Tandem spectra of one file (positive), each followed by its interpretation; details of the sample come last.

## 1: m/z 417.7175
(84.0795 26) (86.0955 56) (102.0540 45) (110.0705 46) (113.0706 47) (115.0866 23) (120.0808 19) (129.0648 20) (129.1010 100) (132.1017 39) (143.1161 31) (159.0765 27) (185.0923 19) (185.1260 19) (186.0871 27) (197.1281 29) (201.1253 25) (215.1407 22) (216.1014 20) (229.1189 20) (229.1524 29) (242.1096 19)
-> Small ions: 120.0808 C8H10N+, 115.0866 C5H11N2O+, 113.0706 C5H9N2O+, 102.0540 C4H8NO2+, 86.0955 C5H12N+, 84.0795 C5H10N+. Commonly read as 120.0808 (phenylalanine immonium), 86.0955 (leucine or isoleucine immonium), 84.0795 (lysine or pipecolate immonium), though other structures fit. tR 167 s.

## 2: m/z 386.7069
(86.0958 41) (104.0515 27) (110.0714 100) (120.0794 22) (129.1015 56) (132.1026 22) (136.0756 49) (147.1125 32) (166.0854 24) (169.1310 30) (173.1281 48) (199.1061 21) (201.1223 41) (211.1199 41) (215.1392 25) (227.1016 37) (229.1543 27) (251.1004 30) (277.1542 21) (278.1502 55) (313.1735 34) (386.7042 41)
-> Small ions: 132.1026 C6H14NO2+, 86.0958 C5H12N+. Commonly read as 86.0958 (leucine or isoleucine immonium), though other structures fit. tR 191 s.

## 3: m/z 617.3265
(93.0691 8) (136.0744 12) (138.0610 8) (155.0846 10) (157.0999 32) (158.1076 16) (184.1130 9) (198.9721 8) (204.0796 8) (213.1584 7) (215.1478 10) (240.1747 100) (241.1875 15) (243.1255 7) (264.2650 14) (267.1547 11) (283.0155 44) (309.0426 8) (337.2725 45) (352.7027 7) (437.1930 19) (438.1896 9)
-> Small ions: 155.0846 C12H11+. tR 371 s.

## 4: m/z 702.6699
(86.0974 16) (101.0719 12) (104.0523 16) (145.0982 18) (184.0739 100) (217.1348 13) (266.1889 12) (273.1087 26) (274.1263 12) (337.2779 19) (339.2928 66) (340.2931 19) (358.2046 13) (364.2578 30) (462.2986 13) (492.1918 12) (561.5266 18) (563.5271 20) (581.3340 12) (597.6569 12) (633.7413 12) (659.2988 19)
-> Small ions: 86.0974 C5H12N+. tR 375 s.

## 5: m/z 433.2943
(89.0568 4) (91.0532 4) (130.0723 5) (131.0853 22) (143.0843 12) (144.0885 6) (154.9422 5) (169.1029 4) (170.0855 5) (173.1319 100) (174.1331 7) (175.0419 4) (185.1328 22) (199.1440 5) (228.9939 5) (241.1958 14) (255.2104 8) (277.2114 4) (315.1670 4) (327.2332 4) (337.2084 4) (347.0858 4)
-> Best ion formula, uncertain: C26H41O5+. Confidence 0.83. tR 451 s.
Assigned peaks: 91.0532 = C7H7+; 131.0853 = C10H11+; 143.0843 = C11H11+; 173.1319 = C13H17+; 185.1328 = C14H17+; 241.1958 = C18H25+ loss of C8H16O5; 255.2104 = C19H27+ loss of C7H14O5; 327.2332 = C22H31O2+ loss of C4H10O3
Ranked candidates for C26H40O5 [M+H]+: CCC(C)(CC)C(=O)OC1CC(C)C=C2C=CC(C)C(CCC3CC(O)CC(=O)O3)C21: 0.09; CC(C)c1ccc2c(c1)CCC1C(C)(C(=O)OCCOCCOCCO)CCCC21C: 0.08; Simvastatin 4'-Methyl Ether, CCC(C)(C)C(=O)OC1CC(C)C=C2C=CC(C)C(CCC3CC(OC)CC(=O)O3)C21: 0.07; none of these: 0.76

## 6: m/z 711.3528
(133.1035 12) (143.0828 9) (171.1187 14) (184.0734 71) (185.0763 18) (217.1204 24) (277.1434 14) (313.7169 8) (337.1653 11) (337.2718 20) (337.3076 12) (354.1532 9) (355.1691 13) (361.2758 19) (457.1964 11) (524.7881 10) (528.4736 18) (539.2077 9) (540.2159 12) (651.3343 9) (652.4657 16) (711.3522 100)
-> Losses from the precursor: C2H4O2 to 651.3343. Formula candidates: C38H56NaO9S+ 0.12. tR 461 s.

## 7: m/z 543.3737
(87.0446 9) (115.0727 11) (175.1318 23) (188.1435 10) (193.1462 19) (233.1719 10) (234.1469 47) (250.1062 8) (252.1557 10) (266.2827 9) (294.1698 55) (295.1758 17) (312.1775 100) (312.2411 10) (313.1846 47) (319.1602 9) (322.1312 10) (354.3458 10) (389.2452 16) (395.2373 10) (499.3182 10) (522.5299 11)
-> Small ions: 87.0446 C4H7O2+. tR 472 s.

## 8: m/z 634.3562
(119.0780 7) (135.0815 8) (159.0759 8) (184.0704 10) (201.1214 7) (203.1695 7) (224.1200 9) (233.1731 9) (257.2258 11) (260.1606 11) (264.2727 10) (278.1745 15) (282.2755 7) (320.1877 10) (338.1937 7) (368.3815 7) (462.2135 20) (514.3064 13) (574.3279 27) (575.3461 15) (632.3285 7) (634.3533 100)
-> No confident match or formula. tR 478 s.

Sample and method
Sample origin: Homo sapiens
MS platform: maXis
Extract: ethyl acetate and methanol
Method: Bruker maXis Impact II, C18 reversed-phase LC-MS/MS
Material: sputum
Clinical group: cystic fibrosis
Title: Longitudinal CF Sputum Samples
Accession: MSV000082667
